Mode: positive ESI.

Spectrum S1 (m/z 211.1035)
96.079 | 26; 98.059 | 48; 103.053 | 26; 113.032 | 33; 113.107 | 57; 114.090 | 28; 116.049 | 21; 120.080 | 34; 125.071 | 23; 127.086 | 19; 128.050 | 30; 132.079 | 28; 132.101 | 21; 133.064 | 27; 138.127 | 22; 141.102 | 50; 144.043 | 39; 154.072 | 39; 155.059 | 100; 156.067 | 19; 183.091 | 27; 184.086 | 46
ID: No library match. No formula scored well. Small ions: 113.107 C6H13N2+, 113.032 C4H5N2O2+. RT 1.9 min.

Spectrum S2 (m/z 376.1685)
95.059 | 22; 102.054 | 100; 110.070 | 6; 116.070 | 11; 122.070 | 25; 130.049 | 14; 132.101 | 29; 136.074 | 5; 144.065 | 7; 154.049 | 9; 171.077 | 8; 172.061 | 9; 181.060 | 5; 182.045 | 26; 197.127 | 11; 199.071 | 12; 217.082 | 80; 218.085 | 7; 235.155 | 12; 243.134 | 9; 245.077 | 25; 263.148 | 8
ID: C15H26N3O8+; most likely C15H25N3O8 as [M+H]+. No structure assigned. Estimated probability 0.96. RT 1.9 min.
Candidates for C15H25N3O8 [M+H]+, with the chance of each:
  Asp-Glu-Ile, CCC(C)C(NC(=O)C(CCC(=O)O)NC(=O)C(N)CC(=O)O)C(=O)O: 7%
  Asp-Glu-Leu, CC(C)CC(NC(=O)C(CCC(=O)O)NC(=O)C(N)CC(=O)O)C(=O)O: 6%
  none of these: 87%
Annotated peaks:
  95.059: C5H7N2+
  102.054: C4H8NO2+
  110.070: C5H8N3+
  116.070: C5H10NO2+
  122.070: C6H8N3+
  130.049: C5H8NO3+
  132.101: C6H14NO2+
  136.074: C8H10NO+
  144.065: C6H10NO3+
  154.049: C7H8NO3+
  171.077: C7H11N2O3+
  172.061: C7H10NO4+
  181.060: C8H9N2O3+ (C7H17NO5 lost)
  182.045: C8H8NO4+ (C7H18N2O4 lost)
  197.127: C10H17N2O2+ (C5H9NO6 lost)
  199.071: C8H11N2O4+ (C7H15NO4 lost)
  243.134: C11H19N2O4+ (C4H7NO4 lost)
  263.148: C12H23O6+ (C3H3N3O2 lost)

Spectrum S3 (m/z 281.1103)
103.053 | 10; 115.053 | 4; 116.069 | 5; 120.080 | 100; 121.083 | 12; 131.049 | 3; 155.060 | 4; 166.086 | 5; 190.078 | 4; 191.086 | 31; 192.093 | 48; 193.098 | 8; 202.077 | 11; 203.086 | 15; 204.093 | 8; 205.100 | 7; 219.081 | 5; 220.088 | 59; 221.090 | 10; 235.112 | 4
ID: Composition C13H17N2O5+; not identified further. A better scan would help confirm this. Much of the strong signal is not assigned to this ion. RT 1.9 min.

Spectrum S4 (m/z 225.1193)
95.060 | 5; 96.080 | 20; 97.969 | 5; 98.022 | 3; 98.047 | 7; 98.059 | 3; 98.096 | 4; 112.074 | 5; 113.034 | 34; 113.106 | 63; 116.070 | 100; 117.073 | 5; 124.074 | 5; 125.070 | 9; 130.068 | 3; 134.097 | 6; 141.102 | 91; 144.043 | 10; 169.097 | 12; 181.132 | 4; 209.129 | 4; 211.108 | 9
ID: Ion formula probably C11H17N2O3+. A better scan would help confirm this. Estimated probability 0.66. RT 2.0 min.
Annotated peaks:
  95.060: C5H7N2+ (C6H10O3 lost)
  96.080: C6H10N+ (C5H7NO3 lost)
  112.074: C6H10NO+ (C5H7NO2 lost)
  113.034: C4H5N2O2+ (C7H12O lost)
  113.106: C6H13N2+ (C5H4O3 lost)
  116.070: C5H10NO2+ (C6H7NO lost)
  124.074: C7H10NO+ (C4H7NO2 lost)
  125.070: C6H9N2O+ (C5H8O2 lost)
  134.097: C9H12N+ (C2H5NO3 lost)
  141.102: C7H13N2O+ (C4H4O2 lost)
  144.043: C9H6NO+ (C2H11NO2 lost)
  169.097: C8H13N2O2+ (C3H4O lost)
  181.132: C10H17N2O+ (CO2 lost)
  211.108: C10H15N2O3+ (CH2 lost)

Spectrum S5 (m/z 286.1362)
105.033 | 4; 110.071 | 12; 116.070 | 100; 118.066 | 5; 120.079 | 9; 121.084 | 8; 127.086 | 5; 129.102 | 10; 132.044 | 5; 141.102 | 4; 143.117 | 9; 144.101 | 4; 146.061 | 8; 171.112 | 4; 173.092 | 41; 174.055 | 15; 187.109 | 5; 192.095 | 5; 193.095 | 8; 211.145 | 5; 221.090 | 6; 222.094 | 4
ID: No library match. Ranked ion formulas (unconfirmed): C12H20N3O5+, score 0.45. Small ions: 121.084 C5H13O3+, 116.070 C5H10NO2+. RT 2.0 min.

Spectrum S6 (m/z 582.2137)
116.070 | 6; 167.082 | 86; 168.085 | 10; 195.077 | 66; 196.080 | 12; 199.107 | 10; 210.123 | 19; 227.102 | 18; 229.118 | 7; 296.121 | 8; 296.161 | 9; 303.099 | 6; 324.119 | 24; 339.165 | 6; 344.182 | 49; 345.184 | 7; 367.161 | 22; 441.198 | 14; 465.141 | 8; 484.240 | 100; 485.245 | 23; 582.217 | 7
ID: C21H37N5O12P+; most likely C21H36N5O12P as [M+H]+. No structure assigned. Estimated probability 0.90. RT 2.1 min.
Annotated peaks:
  116.070: C5H10NO2+
  484.240: C21H34N5O8+ (H3PO4 lost)
  582.217: C21H37N5O12P+ precursor

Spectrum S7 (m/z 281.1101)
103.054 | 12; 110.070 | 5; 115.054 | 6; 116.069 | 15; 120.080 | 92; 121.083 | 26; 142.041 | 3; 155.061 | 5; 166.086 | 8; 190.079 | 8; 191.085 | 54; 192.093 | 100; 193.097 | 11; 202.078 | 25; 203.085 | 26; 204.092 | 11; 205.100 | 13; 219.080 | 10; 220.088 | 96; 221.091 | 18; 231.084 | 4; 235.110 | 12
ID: Composition C13H17N2O5+; not identified further. A better scan would help confirm this. Much of the strong signal is not assigned to this ion. RT 2.1 min.

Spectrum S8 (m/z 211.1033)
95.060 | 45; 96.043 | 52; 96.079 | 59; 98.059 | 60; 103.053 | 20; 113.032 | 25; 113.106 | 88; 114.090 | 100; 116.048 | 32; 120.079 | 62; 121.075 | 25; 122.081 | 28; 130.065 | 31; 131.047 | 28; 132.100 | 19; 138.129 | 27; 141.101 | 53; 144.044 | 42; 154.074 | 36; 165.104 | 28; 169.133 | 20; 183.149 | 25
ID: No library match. No formula scored well. Small ions: 113.106 C6H13N2+. RT 2.1 min.

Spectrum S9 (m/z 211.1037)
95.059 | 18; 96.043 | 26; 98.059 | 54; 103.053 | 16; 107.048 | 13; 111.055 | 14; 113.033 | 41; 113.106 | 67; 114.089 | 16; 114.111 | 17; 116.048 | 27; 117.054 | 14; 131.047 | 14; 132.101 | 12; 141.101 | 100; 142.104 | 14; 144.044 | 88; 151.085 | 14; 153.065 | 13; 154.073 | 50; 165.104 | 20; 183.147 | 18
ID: Ion formula probably C10H15N2O3+. A better scan would help confirm this. Estimated probability 0.56. RT 2.2 min.
Annotated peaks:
  95.059: C5H7N2+ (C5H8O3 lost)
  96.043: C5H6NO+ (C5H9NO2 lost)
  98.059: C5H8NO+ (C5H7NO2 lost)
  103.053: C8H7+ (C2H8N2O3 lost)
  107.048: C7H7O+ (C3H8N2O2 lost)
  111.055: C5H7N2O+ (C5H8O2 lost)
  113.033: C4H5N2O2+ (C6H10O lost)
  113.106: C6H13N2+ (C4H2O3 lost)
  116.048: C8H6N+ (C2H9NO3 lost)
  117.054: C5H9O3+ (C5H6N2 lost)
  131.047: C9H7O+ (CH8N2O2 lost)
  141.101: C7H13N2O+ (C3H2O2 lost)
  144.044: C9H6NO+ (CH9NO2 lost)
  151.085: C8H11N2O+ (C2H4O2 lost)
  153.065: C7H9N2O2+ (C3H6O lost)

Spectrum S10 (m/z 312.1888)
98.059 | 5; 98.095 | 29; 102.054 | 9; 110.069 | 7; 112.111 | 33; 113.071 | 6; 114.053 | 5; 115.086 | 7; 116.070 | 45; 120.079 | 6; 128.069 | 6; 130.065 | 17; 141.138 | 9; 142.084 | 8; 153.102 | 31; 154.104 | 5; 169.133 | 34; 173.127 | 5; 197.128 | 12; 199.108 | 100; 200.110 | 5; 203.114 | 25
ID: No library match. Ranked ion formulas (unconfirmed): C15H26N3O4+, score 0.33. Small ions: 141.138 C8H17N2+, 116.070 C5H10NO2+, 115.086 C5H11N2O+, 112.111 C7H14N+, 102.054 C4H8NO2+, 98.095 C6H12N+. RT 2.2 min.

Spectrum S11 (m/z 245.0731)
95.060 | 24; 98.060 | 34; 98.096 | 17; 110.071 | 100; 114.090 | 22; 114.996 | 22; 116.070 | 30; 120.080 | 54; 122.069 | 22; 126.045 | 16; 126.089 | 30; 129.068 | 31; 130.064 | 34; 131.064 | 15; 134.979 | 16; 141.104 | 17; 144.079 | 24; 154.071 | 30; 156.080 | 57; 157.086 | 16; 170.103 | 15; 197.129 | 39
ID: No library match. Ranked ion formulas (unconfirmed): C13H13N2OS+, score 0.65. The first would be C13H12N2OS as [M+H]+. Assuming C13H13N2OS+: fragments: 156.080 C11H10N+, 144.079 C10H10N+, 130.064 C9H8N+, 129.068 C10H9+, 114.996 C3H3N2OS+, 98.060 C5H8NO+, 95.060 C5H7N2+. RT 2.2 min.

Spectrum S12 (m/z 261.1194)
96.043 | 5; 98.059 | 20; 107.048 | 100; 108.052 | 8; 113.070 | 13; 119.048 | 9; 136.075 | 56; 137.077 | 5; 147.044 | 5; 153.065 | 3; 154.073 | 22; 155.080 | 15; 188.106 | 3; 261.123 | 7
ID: [M+H]+ of C14H16N2O3; probably cyclo(tyrosyl-prolyl), O=C1NC(Cc2ccc(O)cc2)C(=O)N2CCCC12 or a near isomer. Estimated probability 0.87. RT 2.2 min.
Candidates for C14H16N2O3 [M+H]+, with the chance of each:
  cyclo(tyrosyl-prolyl), O=C1NC(Cc2ccc(O)cc2)C(=O)N2CCCC12: 87%
  O=C1NC2CCCN(C2=O)C1Cc1ccc(O)cc1: 4%
  none of these: 9%
Annotated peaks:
  96.043: C5H6NO+ (C9H11NO2 lost)
  98.059: C5H8NO+ (C9H9NO2 lost)
  107.048: C7H7O+ (C7H10N2O2 lost)
  113.070: C5H9N2O+ (C9H8O2 lost)
  119.048: C8H7O+ (C6H10N2O2 lost)
  136.075: C8H10NO+ (C6H7NO2 lost)
  147.044: C9H7O2+ (C5H10N2O lost)
  155.080: C7H11N2O2+ (C7H6O lost)
  261.123: C14H17N2O3+ precursor

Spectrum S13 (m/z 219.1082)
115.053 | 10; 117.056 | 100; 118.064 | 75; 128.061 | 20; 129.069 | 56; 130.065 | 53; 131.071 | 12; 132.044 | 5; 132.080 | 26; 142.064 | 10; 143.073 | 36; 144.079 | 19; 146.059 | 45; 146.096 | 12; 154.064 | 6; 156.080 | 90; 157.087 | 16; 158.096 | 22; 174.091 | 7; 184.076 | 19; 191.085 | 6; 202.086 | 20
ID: C12H15N2O2+; most likely C12H14N2O2 as [M+H]+. No structure assigned. Estimated probability 0.72. RT 2.2 min.
Annotated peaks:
  115.053: C9H7+ (C3H8N2O2 lost)
  118.064: C8H8N+ (C4H7NO2 lost)
  129.069: C10H9+ (C2H6N2O2 lost)
  130.065: C9H8N+ (C3H7NO2 lost)
  132.044: C8H6NO+ (C4H9NO lost)
  132.080: C9H10N+ (C3H5NO2 lost)
  142.064: C10H8N+ (C2H7NO2 lost)
  144.079: C10H10N+ (C2H5NO2 lost)
  146.059: C9H8NO+ (C3H7NO lost)
  146.096: C10H12N+ (C2H3NO2 lost)
  154.064: C11H8N+ (CH7NO2 lost)
  156.080: C11H10N+ (CH5NO2 lost)
  158.096: C11H12N+ (CH3NO2 lost)
  174.091: C11H12NO+ (CH3NO lost)
  184.076: C12H10NO+ (H2O + NH3 lost)
  202.086: C12H12NO2+ (NH3 lost)

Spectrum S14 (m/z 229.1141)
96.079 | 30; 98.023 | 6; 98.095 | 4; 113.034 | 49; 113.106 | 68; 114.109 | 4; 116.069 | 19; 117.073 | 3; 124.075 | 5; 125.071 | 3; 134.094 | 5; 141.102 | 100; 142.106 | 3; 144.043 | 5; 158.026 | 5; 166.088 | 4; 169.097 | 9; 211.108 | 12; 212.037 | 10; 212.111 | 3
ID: C10H17N2O4+; most likely C10H16N2O4 as [M+H]+. No structure assigned. A better scan would help confirm this. Estimated probability 0.72. RT 2.3 min.
Annotated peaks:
  96.079: C6H10N+ (C4H7NO4 lost)
  98.023: C4H4NO2+ (C6H13NO2 lost)
  113.034: C4H5N2O2+ (C6H12O2 lost)
  113.106: C6H13N2+ (C4H4O4 lost)
  116.069: C5H10NO2+ (C5H7NO2 lost)
  124.075: C7H10NO+ (C3H7NO3 lost)
  134.094: C9H12N+ (CH5NO4 lost)
  141.102: C7H13N2O+ (C3H4O3 lost)
  144.043: C9H6NO+ (CH11NO3 lost)
  169.097: C8H13N2O2+ (C2H4O2 lost)
  211.108: C10H15N2O3+ (H2O lost)

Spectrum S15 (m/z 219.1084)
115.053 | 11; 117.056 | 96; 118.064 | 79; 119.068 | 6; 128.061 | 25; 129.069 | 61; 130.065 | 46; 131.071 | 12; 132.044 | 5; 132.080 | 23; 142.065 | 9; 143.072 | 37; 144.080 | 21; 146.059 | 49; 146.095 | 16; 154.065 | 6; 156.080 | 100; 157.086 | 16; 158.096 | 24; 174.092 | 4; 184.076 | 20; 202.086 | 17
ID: C12H15N2O2+; most likely C12H14N2O2 as [M+H]+. No structure assigned. Estimated probability 0.72. RT 2.3 min.
Annotated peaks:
  115.053: C9H7+ (C3H8N2O2 lost)
  118.064: C8H8N+ (C4H7NO2 lost)
  129.069: C10H9+ (C2H6N2O2 lost)
  130.065: C9H8N+ (C3H7NO2 lost)
  132.044: C8H6NO+ (C4H9NO lost)
  132.080: C9H10N+ (C3H5NO2 lost)
  142.065: C10H8N+ (C2H7NO2 lost)
  144.080: C10H10N+ (C2H5NO2 lost)
  146.059: C9H8NO+ (C3H7NO lost)
  146.095: C10H12N+ (C2H3NO2 lost)
  154.065: C11H8N+ (CH7NO2 lost)
  156.080: C11H10N+ (CH5NO2 lost)
  158.096: C11H12N+ (CH3NO2 lost)
  174.092: C11H12NO+ (CH3NO lost)
  184.076: C12H10NO+ (H2O + NH3 lost)
  202.086: C12H12NO2+ (NH3 lost)

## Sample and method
Source: Photorhabdus or Xenorhabdus
MS platform: impact
Preparation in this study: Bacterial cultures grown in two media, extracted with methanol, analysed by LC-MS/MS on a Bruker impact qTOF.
Extract: methanol
Method: Bruker impact qTOF LC-MS/MS
Material: bacterial culture extract
Dataset: PhotoXeno Thai screen
Tags: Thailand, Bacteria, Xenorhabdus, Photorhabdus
